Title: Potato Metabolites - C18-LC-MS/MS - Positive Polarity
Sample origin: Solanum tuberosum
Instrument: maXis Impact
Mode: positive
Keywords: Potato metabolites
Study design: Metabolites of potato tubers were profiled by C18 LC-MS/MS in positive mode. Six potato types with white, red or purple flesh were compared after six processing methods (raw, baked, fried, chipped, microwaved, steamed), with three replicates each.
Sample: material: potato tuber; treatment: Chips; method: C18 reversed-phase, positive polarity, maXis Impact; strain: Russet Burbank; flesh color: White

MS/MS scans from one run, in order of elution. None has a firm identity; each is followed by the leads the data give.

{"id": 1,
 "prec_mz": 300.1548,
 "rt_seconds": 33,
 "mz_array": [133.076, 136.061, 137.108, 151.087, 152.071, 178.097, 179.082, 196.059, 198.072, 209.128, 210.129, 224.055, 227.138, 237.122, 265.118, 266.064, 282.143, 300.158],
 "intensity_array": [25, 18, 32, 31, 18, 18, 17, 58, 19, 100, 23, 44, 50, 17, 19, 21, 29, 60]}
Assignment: Best ion formula, uncertain: C13H22N3O5+.
Peak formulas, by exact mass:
  m/z 300.158 C13H22N3O5+ (precursor)
  m/z 282.143 C13H20N3O4+ (H2O lost)
  m/z 265.118 C13H17N2O4+ (H2O + NH3 lost)
  m/z 237.122 C12H17N2O3+ (CH5NO2 lost)
  m/z 227.138 C11H19N2O3+ (C2H3NO2 lost)
  m/z 209.128 C11H17N2O2+ (C2H5NO3 lost)
  m/z 196.059 C9H10NO4+ (C4H12N2O lost)
  m/z 179.082 C9H11N2O2+ (C4H11NO3 lost)
  m/z 178.097 C9H12N3O+ (C4H10O4 lost)
  m/z 152.071 C8H10NO2+ (C5H12N2O3 lost)
  m/z 151.087 C8H11N2O+ (C5H11NO4 lost)
  m/z 137.108 C8H13N2+ (C5H9NO5 lost)
  m/z 136.061 C4H10NO4+ (C9H12N2O lost)
  m/z 133.076 C8H9N2+ (C5H13NO5 lost)

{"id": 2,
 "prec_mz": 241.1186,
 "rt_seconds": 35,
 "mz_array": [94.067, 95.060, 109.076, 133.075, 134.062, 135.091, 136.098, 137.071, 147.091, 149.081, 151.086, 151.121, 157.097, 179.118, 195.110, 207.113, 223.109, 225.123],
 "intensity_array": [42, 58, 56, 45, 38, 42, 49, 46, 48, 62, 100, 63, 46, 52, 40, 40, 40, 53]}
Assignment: Best ion formula, uncertain: C11H17N2O4+.
Peak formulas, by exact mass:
  m/z 223.109 C11H15N2O3+ (H2O lost)
  m/z 179.118 C10H15N2O+ (CH2O3 lost)
  m/z 157.097 C7H13N2O2+ (C4H4O2 lost)
  m/z 151.086 C8H11N2O+ (C3H6O3 lost)
  m/z 149.081 C6H13O4+ (C5H4N2 lost)
  m/z 137.071 C7H9N2O+ (C4H8O3 lost)
  m/z 136.098 C8H12N2+•
  m/z 109.076 C6H9N2+ (C5H8O4 lost)
  m/z 95.060 C5H7N2+ (C6H10O4 lost)

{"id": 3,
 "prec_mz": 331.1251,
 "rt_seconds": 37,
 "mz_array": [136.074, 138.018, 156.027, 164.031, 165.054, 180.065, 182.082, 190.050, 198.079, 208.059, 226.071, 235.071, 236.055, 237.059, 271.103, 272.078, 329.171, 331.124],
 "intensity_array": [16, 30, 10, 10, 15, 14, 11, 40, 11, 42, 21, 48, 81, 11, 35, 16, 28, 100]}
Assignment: C12H19N4O7+; most likely C12H18N4O7 as [M+H]+. No structure assigned.
Peak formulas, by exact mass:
  m/z 331.124 C12H19N4O7+ (precursor)
  m/z 272.078 C11H14NO7+ (CH5N3 lost)
  m/z 271.103 C10H15N4O5+ (C2H4O2 lost)
  m/z 236.055 C11H10NO5+ (CH9N3O2 lost)
  m/z 235.071 C11H11N2O4+ (CH8N2O3 lost)
  m/z 226.071 C10H12NO5+ (C2H7N3O2 lost)
  m/z 190.050 C10H8NO3+ (C2H11N3O4 lost)
  m/z 182.082 C9H12NO3+ (C3H7N3O4 lost)
  m/z 180.065 C9H10NO3+ (C3H9N3O4 lost)
  m/z 165.054 C9H9O3+ (C3H10N4O4 lost)
  m/z 164.031 C3H6N3O5+ (C9H13NO2 lost)
  m/z 138.018 C6H4NO3+ (C6H15N3O4 lost)
